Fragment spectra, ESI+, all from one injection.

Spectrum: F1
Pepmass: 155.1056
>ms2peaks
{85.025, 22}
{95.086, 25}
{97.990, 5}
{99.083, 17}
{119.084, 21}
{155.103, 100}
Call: Mass differences fit 2 H2O to 119.084. By mass alone: 95.086 C7H11+. tR 226 s.

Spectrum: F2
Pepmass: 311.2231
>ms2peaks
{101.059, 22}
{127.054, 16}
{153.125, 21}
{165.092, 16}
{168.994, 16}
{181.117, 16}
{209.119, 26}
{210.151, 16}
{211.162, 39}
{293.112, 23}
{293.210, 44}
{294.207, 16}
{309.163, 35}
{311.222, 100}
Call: Ion formula C18H31O4+; adduct and structure open. This scan alone may not settle the call. tR 227 s.

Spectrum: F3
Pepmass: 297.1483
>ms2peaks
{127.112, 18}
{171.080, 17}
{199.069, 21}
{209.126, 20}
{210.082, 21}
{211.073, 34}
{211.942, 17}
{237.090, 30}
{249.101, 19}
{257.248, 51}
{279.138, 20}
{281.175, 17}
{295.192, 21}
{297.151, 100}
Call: Mass differences fit H2O to 279.138. tR 230 s.

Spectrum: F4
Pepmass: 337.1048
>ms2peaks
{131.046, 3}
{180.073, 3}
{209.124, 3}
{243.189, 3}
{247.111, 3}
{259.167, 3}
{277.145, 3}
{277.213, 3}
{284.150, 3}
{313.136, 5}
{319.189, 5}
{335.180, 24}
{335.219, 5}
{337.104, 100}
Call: Best ion formula, uncertain: C18H18NaO5+. Another ion of the same compound would help confirm this. tR 231 s.

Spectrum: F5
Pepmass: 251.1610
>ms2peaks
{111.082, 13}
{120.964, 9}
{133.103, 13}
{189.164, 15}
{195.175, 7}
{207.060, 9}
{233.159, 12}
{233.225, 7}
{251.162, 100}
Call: Ion formula C13H24NaO3+; adduct and structure open. This scan alone may not settle the call. tR 233 s.

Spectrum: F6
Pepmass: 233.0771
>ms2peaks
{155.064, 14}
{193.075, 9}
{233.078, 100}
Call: Ion formula C11H14NaO4+; adduct and structure open. This scan alone may not settle the call. tR 233 s.

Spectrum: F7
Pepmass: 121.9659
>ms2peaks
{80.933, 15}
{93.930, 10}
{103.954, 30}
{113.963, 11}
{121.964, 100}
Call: Reads as inorganic or metal-containing ion. tR 235 s.

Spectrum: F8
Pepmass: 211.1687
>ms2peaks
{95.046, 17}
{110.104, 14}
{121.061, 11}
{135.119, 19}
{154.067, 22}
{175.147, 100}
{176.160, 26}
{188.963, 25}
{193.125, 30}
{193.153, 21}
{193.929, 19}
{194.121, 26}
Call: Best ion formula, uncertain: C13H23O2+. Much of the strong signal is not assigned to this ion. tR 236 s.

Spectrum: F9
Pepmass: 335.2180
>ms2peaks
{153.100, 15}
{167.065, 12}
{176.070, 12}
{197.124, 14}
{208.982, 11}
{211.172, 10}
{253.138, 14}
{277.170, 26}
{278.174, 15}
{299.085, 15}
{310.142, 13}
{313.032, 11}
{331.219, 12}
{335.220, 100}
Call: Best ion formula, uncertain: C20H31O4+. This scan alone may not settle the call. Much of the strong signal is not assigned to this ion. tR 236 s.

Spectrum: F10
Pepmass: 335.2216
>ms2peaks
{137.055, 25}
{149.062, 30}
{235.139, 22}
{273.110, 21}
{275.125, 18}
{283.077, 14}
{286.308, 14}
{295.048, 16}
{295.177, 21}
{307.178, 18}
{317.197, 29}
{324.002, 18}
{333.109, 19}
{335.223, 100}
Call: Best ion formula, uncertain: C20H31O4+. This scan alone may not settle the call. Much of the strong signal is not assigned to this ion. tR 239 s.

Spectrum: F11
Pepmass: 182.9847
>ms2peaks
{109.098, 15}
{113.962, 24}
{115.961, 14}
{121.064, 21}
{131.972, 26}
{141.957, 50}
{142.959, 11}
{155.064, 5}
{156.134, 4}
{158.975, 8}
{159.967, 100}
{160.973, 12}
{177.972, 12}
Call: Reads as inorganic or metal-containing ion. tR 240 s.

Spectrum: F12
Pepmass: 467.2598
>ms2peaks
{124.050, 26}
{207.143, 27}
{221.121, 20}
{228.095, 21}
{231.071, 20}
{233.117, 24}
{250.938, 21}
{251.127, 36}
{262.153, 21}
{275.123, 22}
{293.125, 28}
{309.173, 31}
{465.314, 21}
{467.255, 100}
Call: No confident match or formula. tR 241 s.

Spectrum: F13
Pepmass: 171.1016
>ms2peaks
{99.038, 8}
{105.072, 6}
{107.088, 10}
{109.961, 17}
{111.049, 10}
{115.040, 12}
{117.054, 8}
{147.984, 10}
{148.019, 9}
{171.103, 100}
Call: Best ion formula, uncertain: C9H15O3+. This scan alone may not settle the call. tR 244 s.

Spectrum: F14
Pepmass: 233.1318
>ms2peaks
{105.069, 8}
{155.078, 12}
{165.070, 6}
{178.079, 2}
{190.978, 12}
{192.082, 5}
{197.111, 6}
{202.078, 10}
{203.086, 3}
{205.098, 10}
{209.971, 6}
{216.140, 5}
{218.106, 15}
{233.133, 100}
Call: Ion formula C18H17+; adduct and structure open. This scan alone may not settle the call. tR 245 s.

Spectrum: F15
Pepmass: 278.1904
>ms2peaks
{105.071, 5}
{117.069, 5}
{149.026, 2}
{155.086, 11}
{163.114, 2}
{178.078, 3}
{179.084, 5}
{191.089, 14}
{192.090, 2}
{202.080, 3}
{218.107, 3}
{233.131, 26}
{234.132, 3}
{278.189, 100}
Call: Ion formula C20H24N+; adduct and structure open. This scan alone may not settle the call. tR 248 s.

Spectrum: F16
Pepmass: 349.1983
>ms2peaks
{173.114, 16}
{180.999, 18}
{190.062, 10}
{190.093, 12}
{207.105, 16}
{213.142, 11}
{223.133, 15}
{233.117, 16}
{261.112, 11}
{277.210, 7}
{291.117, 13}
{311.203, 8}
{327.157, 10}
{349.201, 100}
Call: Best ion formula, uncertain: C20H29O5+. This scan alone may not settle the call. tR 249 s.

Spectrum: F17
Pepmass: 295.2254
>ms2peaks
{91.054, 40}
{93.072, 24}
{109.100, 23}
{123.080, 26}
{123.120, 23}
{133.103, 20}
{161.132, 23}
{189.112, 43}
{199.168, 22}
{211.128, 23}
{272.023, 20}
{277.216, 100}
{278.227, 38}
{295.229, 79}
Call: Ion formula C18H31O3+; adduct and structure open. tR 250 s.

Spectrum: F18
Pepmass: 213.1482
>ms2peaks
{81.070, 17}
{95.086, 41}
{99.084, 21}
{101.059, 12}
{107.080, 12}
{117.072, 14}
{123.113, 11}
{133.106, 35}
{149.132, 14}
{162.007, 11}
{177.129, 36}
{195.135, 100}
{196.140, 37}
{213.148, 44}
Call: Likely formula C12H20O3 ([M+H]+, ion C12H21O3+). tR 250 s.

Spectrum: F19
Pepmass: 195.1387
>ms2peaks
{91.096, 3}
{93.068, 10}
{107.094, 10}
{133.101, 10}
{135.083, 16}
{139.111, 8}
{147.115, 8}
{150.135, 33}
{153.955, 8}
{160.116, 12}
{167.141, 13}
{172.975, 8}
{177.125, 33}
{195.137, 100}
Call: Ion formula C12H19O2+; adduct and structure open. This scan alone may not settle the call. tR 250 s.

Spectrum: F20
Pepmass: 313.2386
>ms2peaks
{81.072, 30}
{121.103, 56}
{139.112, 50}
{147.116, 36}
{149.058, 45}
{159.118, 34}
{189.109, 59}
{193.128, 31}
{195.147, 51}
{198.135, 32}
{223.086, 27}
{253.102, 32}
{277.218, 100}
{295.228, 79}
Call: Main product ions: 295.228 C18H31O3+, 277.218 C18H29O2+, 147.116 C11H15+, 139.112 C9H15O+. Best ion formula, uncertain: C18H33O4+. Much of the strong signal is not assigned to this ion. tR 250 s.

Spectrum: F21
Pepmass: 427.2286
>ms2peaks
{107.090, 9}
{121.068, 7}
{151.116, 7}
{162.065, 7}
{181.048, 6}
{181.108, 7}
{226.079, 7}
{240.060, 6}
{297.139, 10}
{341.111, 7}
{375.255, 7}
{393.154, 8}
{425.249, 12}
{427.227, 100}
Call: Ion formula C20H36NaO8+; adduct and structure open. Another ion of the same compound would help confirm this. tR 251 s.

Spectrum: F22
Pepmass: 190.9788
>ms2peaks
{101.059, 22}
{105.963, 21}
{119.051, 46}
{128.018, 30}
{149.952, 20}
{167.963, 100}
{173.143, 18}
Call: Reads as inorganic or metal-containing ion. This scan alone may not settle the call. tR 254 s.

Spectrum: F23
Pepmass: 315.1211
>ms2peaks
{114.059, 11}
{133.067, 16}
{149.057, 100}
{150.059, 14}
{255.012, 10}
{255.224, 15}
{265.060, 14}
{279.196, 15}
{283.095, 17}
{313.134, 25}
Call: Best ion formula, uncertain: C18H19O5+. This scan alone may not settle the call. Much of the strong signal is not assigned to this ion. tR 255 s.

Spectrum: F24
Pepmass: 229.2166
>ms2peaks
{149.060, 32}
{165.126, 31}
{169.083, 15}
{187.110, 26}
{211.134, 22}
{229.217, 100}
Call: Best ion formula, uncertain: C14H29O2+. This scan alone may not settle the call. Much of the strong signal is not assigned to this ion. tR 256 s.

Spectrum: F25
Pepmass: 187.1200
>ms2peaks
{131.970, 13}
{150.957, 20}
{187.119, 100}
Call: Ion formula C10H16N2Na+; adduct and structure open. Another ion of the same compound would help confirm this. tR 257 s.

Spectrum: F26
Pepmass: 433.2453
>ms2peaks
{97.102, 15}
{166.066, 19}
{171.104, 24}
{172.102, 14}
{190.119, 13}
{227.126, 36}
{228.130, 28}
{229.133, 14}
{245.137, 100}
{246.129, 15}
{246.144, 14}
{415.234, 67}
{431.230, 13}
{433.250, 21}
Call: Best ion formula, uncertain: C21H37O9+. tR 257 s.

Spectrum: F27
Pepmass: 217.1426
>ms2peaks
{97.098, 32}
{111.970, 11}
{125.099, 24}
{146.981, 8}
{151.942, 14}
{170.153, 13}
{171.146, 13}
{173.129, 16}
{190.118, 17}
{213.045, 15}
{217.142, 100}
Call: Ion formula C11H21O4+; adduct and structure open. This scan alone may not settle the call. Much of the strong signal is not assigned to this ion. tR 258 s.

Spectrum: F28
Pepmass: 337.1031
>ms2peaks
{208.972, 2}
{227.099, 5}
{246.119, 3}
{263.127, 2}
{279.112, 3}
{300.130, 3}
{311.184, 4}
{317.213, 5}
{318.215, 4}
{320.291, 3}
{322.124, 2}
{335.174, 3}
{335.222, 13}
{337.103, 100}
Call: Best ion formula, uncertain: C18H18NaO5+. Another ion of the same compound would help confirm this. tR 259 s.

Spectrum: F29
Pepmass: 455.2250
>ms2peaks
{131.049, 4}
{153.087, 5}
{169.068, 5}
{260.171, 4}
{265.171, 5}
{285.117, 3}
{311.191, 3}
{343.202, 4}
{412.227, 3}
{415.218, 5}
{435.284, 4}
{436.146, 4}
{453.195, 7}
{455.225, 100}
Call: Best ion formula, uncertain: C21H36NaO9+. Another ion of the same compound would help confirm this. tR 261 s.

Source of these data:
MS platform: maXis
Study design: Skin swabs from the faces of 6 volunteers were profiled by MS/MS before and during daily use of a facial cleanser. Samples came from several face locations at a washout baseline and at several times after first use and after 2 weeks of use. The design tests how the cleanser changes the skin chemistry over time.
Sample metadata: run type: blank
Project: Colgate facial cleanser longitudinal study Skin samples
Tags: Facial cleanser, skin, temporal
